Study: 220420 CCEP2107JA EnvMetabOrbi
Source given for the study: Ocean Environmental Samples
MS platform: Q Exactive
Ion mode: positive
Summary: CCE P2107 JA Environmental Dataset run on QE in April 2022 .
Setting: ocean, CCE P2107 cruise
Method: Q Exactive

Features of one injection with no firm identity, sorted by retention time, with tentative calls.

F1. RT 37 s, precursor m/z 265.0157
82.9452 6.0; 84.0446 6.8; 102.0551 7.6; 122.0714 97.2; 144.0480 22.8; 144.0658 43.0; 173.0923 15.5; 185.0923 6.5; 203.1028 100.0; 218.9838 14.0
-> No formula scored well. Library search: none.

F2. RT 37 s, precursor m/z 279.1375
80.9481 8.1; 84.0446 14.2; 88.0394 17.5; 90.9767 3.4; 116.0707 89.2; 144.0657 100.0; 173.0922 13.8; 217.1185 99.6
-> Likely formula C11H23N2O4S ([M]+, ion C11H23N2O4S+). Likely class: Carboxylic acids and derivatives.
Chance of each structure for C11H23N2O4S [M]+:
COC(=O)C(CC[S+](C)C)NC(=O)C(N)C(C)O (in silico), p=12%
not listed, p=88%
Peak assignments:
217.1185 C9H17N2O4+ (C2H6S lost)
173.0922 C7H13N2O3+ (C4H10OS lost)
144.0657 C6H10NO3+ (C5H13NOS lost)
116.0707 C5H10NO2+ (C6H13NO2S lost)
88.0394 C3H6NO2+ (C8H17NO2S lost)
84.0446 C4H6NO+ (C7H17NO3S lost)

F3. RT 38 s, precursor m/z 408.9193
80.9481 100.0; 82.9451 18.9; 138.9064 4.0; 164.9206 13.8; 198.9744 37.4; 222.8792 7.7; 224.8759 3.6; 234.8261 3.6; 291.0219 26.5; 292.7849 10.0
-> Reads as inorganic or metal-containing ion.

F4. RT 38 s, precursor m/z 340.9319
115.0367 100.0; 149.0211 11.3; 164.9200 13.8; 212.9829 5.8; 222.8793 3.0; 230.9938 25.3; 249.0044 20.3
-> Reads as inorganic or metal-containing ion. This scan alone may not settle the call.

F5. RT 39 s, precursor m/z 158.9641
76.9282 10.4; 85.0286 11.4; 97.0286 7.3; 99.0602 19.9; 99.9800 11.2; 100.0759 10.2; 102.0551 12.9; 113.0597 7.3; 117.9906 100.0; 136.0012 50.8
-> Reads as inorganic or metal-containing ion. This scan alone may not settle the call.

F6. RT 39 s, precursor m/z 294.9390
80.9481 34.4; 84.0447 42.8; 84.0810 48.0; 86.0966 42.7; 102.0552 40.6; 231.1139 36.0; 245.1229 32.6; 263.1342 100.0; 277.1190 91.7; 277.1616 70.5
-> Reads as inorganic or metal-containing ion. This scan alone may not settle the call.

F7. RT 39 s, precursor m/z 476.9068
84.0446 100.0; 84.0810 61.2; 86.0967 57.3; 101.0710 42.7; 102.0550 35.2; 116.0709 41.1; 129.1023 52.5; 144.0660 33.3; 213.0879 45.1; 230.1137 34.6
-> Reads as inorganic or metal-containing ion. This scan alone may not settle the call.

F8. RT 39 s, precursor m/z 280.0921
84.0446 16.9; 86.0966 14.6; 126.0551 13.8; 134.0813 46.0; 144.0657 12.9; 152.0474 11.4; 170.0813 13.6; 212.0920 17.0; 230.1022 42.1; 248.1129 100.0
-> Composition C8H20NNaO6P+; not identified further. Another ion of the same compound would help confirm this.

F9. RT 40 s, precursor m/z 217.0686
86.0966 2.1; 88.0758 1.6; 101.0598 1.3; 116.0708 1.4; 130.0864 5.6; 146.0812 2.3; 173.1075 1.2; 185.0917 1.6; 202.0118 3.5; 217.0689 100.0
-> Low-mass fragments fit 101.0598 C5H9O2+. No formula scored well. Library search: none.

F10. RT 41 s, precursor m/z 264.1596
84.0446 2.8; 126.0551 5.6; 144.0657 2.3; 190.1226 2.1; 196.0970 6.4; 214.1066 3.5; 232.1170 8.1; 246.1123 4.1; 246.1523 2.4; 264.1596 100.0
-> Tentative composition C15H22NO3+.
Peak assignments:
264.1596 C15H22NO3+ precursor
196.0970 C10H14NO3+ (C5H8 lost)
190.1226 C12H16NO+ (C3H6O2 lost)
144.0657 C6H10NO3+ (C9H12 lost)
126.0551 C6H8NO2+ (C9H14O lost)
84.0446 C4H6NO+ (C11H16O2 lost)

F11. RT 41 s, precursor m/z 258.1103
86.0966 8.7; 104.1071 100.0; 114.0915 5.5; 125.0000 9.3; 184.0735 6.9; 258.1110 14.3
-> Tentative formulas, best first: C8H21NO6P+ 0.58; C10H21KNO4+ 0.25; C13H17NNaO3+ 0.09. Assuming C8H21NO6P+: peaks explained: 184.0735 C5H15NO4P+, 125.0000 C2H6O4P+, 114.0915 C6H12NO+, 104.1071 C5H14NO+, 86.0966 C5H12N+. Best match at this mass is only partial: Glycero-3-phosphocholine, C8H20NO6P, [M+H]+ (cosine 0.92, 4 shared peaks).

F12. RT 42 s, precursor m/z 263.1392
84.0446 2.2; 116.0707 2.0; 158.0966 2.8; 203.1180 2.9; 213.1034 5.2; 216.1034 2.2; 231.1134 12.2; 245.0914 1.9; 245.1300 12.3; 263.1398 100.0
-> Composition C14H19N2O3+; not identified further.
Peak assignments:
263.1398 C14H19N2O3+ precursor
231.1134 C13H15N2O2+ (CH4O lost)
213.1034 C13H13N2O+ (CH6O2 lost)
203.1180 C12H15N2O+ (C2H4O2 lost)
158.0966 C11H12N+ (C3H7NO3 lost)
116.0707 C5H10NO2+ (C9H9NO lost)
84.0446 C4H6NO+ (C10H13NO2 lost)

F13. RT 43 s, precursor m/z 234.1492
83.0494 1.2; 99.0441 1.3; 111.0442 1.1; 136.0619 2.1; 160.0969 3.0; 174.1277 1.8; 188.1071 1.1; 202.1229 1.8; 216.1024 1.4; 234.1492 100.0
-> Composition C14H20NO2+; not identified further.
Peak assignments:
234.1492 C14H20NO2+ precursor
202.1229 C13H16NO+ (CH4O lost)
188.1071 C12H14NO+ (C2H6O lost)
174.1277 C12H16N+ (C2H4O2 lost)
111.0442 C6H7O2+ (C8H13N lost)
99.0441 C5H7O2+ (C9H13N lost)
83.0494 C5H7O+ (C9H13NO lost)

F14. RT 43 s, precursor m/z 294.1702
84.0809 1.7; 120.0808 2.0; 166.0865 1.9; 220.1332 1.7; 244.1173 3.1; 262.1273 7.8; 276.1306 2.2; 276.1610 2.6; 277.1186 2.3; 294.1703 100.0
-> Tentative composition C16H24NO4+.
Peak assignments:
294.1703 C16H24NO4+ precursor
220.1332 C13H18NO2+ (C3H6O2 lost)
166.0865 C9H12NO2+ (C7H12O2 lost)
120.0808 C8H10N+ (C8H14O4 lost)
84.0809 C5H10N+

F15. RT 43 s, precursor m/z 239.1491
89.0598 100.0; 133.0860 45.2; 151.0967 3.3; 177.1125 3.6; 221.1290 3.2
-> Tentatively pentaethylene glycol, OCCOCCOCCOCCOCCO (C10H22O6, [M+H]+). Likely class: Organooxygen compounds.
Chance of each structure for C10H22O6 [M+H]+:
pentaethylene glycol, OCCOCCOCCOCCOCCO, p=53%
not listed, p=47%
Peak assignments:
133.0860 C6H13O3+ (C4H10O3 lost)
89.0598 C4H9O2+ (C6H14O4 lost)

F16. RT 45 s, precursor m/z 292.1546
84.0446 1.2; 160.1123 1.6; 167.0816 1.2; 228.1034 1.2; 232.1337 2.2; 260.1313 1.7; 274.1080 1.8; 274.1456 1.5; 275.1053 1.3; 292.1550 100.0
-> Likely formula C16H21NO4 ([M+H]+, ion C16H22NO4+).
Peak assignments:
292.1550 C16H22NO4+ precursor
232.1337 C14H18NO2+ (C2H4O2 lost)
160.1123 C11H14N+ (C5H8O4 lost)
84.0446 C4H6NO+

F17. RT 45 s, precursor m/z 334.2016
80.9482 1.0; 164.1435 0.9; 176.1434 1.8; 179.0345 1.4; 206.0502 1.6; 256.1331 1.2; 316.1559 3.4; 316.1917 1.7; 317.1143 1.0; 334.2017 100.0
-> Tentative composition C19H28NO4+.
Peak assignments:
334.2017 C19H28NO4+ precursor
316.1917 C19H26NO3+ (H2O lost)
256.1331 C16H18NO2+ (C3H10O2 lost)
179.0345 C9H7O4+ (C10H21N lost)
176.1434 C12H18N+ (C7H10O4 lost)
164.1435 C11H18N+ (C8H10O4 lost)

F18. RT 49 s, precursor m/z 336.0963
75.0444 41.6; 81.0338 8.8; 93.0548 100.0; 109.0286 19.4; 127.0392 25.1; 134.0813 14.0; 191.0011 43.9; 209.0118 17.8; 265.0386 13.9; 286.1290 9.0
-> Tentatively O=S(=O)(O)CC1OC(OCC(O)CO)C(O)C(O)C1O or a related isomer (C9H18O10S, [M+NH4]+). Likely class: Glycerolipids.
Chance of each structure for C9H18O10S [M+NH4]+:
O=S(=O)(O)CC1OC(OCC(O)CO)C(O)C(O)C1O, p=65%
O=S(=O)(O)CC1OC(OC(CO)CO)C(O)C(O)C1O, p=9%
not listed, p=26%
Peak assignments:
265.0386 C9H13O7S+ (H9NO3 lost)
209.0118 C6H9O6S+ (C3H13NO4 lost)
191.0011 C6H7O5S+ (C3H15NO5 lost)
127.0392 C6H7O3+
109.0286 C6H5O2+
93.0548 C3H9O3+
81.0338 C5H5O+
75.0444 C3H7O2+

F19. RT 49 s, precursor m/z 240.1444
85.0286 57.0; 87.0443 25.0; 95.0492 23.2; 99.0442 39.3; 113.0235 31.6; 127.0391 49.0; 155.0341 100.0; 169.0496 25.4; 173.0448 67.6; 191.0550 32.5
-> Tentative composition C9H22NO6+. The call may need more than this one scan.
Peak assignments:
127.0391 C6H7O3+ (C3H15NO3 lost)
113.0235 C5H5O3+ (C4H17NO3 lost)
99.0442 C5H7O2+ (C4H15NO4 lost)
95.0492 C6H7O+ (C3H15NO5 lost)
87.0443 C4H7O2+ (C5H15NO4 lost)
85.0286 C4H5O2+ (C5H17NO4 lost)

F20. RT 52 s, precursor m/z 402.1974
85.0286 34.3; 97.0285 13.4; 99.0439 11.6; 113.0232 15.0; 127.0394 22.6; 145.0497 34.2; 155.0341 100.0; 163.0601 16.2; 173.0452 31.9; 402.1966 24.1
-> Tentative composition C15H32NO11+.
Peak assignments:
402.1966 C15H32NO11+ precursor
173.0452 C7H9O5+
163.0601 C6H11O5+
155.0341 C7H7O4+
145.0497 C6H9O4+
127.0394 C6H7O3+
113.0232 C5H5O3+
99.0439 C5H7O2+
97.0285 C5H5O2+
85.0286 C4H5O2+

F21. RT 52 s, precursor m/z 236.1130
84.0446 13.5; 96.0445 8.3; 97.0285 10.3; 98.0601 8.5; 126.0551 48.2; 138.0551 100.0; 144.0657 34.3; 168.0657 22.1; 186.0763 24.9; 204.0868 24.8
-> Likely Methyl 2-acetamido-2-deoxy-glucopyranoside, COC1OC(CO)C(O)C(O)C1NC(C)=O or a close isomer (C9H17NO6, [M+H]+). Likely class: Organooxygen compounds.
Peak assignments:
204.0868 C8H14NO5+ (CH4O lost)
186.0763 C8H12NO4+ (CH6O2 lost)
168.0657 C8H10NO3+ (CH8O3 lost)
144.0657 C6H10NO3+ (C3H8O3 lost)
138.0551 C7H8NO2+ (C2H10O4 lost)
126.0551 C6H8NO2+ (C3H10O4 lost)
98.0601 C5H8NO+ (C4H10O5 lost)
97.0285 C5H5O2+ (C4H13NO4 lost)
96.0445 C5H6NO+ (C4H12O5 lost)
84.0446 C4H6NO+ (C5H12O5 lost)

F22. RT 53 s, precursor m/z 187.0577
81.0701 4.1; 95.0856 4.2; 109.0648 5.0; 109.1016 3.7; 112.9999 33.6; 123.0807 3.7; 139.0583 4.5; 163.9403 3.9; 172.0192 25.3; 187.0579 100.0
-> Composition C6H12NaO5+; not identified further. This scan alone may not settle the call.

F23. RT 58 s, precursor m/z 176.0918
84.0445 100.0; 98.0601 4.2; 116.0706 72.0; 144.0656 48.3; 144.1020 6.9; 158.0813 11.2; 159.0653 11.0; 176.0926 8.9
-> Tentatively dimethyl 2-aminopentanedioate, COC(=O)CCC(N)C(=O)OC (C7H13NO4, [M+H]+). Likely class: Carboxylic acids and derivatives.
Chance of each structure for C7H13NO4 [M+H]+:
dimethyl 2-aminopentanedioate, COC(=O)CCC(N)C(=O)OC, p=70%
not listed, p=30%
Peak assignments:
176.0926 C7H14NO4+ precursor
159.0653 C7H11O4+ (NH3 lost)
158.0813 C7H12NO3+ (H2O lost)
144.0656 C6H10NO3+ (CH4O lost)
116.0706 C5H10NO2+ (C2H4O2 lost)
98.0601 C5H8NO+ (C2H6O3 lost)
84.0445 C4H6NO+ (C3H8O3 lost)

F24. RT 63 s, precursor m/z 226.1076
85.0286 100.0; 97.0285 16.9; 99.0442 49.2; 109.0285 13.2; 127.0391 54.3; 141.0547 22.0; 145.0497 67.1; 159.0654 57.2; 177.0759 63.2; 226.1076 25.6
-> Low-mass fragments fit 159.0654 C7H11O4+, 145.0497 C6H9O4+, 141.0547 C7H9O3+, 127.0391 C6H7O3+, 109.0285 C6H5O2+, 99.0442 C5H7O2+, 97.0285 C5H5O2+, 85.0286 C4H5O2+. No formula scored well. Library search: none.

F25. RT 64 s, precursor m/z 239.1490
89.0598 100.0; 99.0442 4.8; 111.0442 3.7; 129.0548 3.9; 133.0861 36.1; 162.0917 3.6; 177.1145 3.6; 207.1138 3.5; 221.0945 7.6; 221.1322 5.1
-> [M+H]+ of C10H22O6, probably pentaethylene glycol, OCCOCCOCCOCCOCCO. Likely class: Organooxygen compounds.
Chance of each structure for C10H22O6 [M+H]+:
pentaethylene glycol, OCCOCCOCCOCCOCCO, p=76%
not listed, p=24%
Peak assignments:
133.0861 C6H13O3+ (C4H10O3 lost)
99.0442 C5H7O2+ (C5H16O4 lost)
89.0598 C4H9O2+ (C6H14O4 lost)

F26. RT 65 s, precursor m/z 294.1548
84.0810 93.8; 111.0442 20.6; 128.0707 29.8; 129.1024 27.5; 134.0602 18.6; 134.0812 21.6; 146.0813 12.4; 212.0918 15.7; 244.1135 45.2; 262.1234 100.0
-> Low-mass fragments fit 146.0813 C6H12NO3+, 134.0812 C5H12NO3+, 129.1024 C6H13N2O+, 128.0707 C6H10NO2+, 84.0810 C5H10N+. Possible markers: 84.0810 (lysine or pipecolate immonium). No formula scored well. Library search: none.

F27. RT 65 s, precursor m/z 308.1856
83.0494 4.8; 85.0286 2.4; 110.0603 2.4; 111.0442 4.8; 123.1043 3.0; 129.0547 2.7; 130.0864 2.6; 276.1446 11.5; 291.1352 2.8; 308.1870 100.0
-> Composition C17H26NO4+; not identified further.
Peak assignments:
308.1870 C17H26NO4+ precursor
130.0864 C6H12NO2+ (C11H14O2 lost)
129.0547 C6H9O3+ (C11H17NO lost)
111.0442 C6H7O2+ (C11H19NO2 lost)
110.0603 C6H8NO+ (C11H18O3 lost)
85.0286 C4H5O2+
83.0494 C5H7O+

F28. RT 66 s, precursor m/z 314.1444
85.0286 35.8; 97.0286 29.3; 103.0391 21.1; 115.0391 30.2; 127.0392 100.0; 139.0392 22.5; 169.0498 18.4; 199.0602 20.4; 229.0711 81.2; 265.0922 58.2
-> Tentatively COC(=O)C1(OC)CC(O)C(O)C(C(O)C(O)CO)O1 or a related isomer (C11H20O9, [M+NH4]+). Likely class: Organooxygen compounds.
Chance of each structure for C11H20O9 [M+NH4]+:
COC(=O)C1(OC)CC(O)C(O)C(C(O)C(O)CO)O1, p=20%
not listed, p=80%
Peak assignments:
265.0922 C10H17O8+ (CH7NO lost)
229.0711 C10H13O6+ (CH11NO3 lost)
199.0602 C9H11O5+ (C2H13NO4 lost)
169.0498 C8H9O4+ (C3H15NO5 lost)
139.0392 C7H7O3+ (C4H17NO6 lost)
127.0392 C6H7O3+ (C5H17NO6 lost)
115.0391 C5H7O3+ (C6H17NO6 lost)
103.0391 C4H7O3+
97.0286 C5H5O2+
85.0286 C4H5O2+

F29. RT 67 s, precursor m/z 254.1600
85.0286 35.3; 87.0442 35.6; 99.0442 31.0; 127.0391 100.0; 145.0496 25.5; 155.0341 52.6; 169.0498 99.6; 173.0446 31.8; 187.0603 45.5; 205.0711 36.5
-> No formula scored well. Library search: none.

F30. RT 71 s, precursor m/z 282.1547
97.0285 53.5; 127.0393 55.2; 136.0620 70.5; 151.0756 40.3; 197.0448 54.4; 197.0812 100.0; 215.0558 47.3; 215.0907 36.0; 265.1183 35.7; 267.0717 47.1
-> Tentative composition C11H24NO7+.
Peak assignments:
215.0907 C10H15O5+ (CH9NO2 lost)
197.0812 C10H13O4+ (CH11NO3 lost)
151.0756 C9H11O2+ (C2H13NO5 lost)
127.0393 C6H7O3+ (C5H17NO4 lost)
97.0285 C5H5O2+ (C6H19NO5 lost)
